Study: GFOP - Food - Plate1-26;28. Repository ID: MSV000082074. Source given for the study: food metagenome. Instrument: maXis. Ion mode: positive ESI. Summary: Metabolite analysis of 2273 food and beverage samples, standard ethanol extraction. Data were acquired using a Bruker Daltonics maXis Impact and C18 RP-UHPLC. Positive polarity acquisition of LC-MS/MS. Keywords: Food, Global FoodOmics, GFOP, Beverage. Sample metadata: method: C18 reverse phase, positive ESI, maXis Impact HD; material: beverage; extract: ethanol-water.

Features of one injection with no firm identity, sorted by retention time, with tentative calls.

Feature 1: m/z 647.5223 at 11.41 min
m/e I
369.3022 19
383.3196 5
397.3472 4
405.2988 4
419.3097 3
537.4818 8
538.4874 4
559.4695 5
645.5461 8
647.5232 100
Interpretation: Ion formula C38H72NaO6+; adduct and structure open.

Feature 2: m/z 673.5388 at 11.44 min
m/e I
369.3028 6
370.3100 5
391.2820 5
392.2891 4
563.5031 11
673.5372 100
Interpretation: Best ion formula, uncertain: C40H74NaO6+.
Fragment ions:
  391.2820 C22H40NaO4+
  673.5372 C40H74NaO6+ precursor

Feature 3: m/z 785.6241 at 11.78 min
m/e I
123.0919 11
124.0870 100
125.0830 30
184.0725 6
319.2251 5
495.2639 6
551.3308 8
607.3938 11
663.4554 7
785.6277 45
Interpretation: Fragments with one fitting formula: 124.0870 C6H10N3+, 123.0919 C7H11N2+.

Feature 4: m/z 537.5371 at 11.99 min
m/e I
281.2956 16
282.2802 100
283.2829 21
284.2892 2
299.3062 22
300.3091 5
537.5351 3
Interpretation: [M+H]+ of C34H68N2O2; a weak lead is N-[2-(hexadecanoylamino)ethyl]hexadecanamide, CCCCCCCCCCCCCCCC(=O)NCCNC(=O)CCCCCCCCCCCCCCC or something close to it. Class: Fatty Acyls.
Fragment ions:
  281.2956 C18H37N2+
  282.2802 C18H36NO+
  299.3062 C18H39N2O+
  537.5351 C34H69N2O2+ precursor
Chance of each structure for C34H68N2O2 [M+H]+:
  0.68 N-[2-(hexadecanoylamino)ethyl]hexadecanamide, CCCCCCCCCCCCCCCC(=O)NCCNC(=O)CCCCCCCCCCCCCCC
  0.32 something else

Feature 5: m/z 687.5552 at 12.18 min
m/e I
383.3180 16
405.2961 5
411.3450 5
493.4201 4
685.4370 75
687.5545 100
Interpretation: Ion formula C41H76NaO6+; adduct and structure open.

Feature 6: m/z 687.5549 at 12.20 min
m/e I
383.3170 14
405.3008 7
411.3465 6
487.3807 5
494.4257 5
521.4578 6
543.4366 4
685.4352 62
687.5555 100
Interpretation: Ion formula C41H76NaO6+; adduct and structure open.

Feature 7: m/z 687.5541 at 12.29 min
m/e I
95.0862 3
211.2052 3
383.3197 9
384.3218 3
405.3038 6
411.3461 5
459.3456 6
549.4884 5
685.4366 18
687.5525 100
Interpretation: Ion formula C41H76NaO6+; adduct and structure open.

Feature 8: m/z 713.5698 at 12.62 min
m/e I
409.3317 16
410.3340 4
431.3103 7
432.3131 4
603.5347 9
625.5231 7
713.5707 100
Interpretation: Best ion formula, uncertain: C43H78NaO6+.
Fragment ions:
  409.3317 C25H45O4+
  713.5707 C43H78NaO6+ precursor
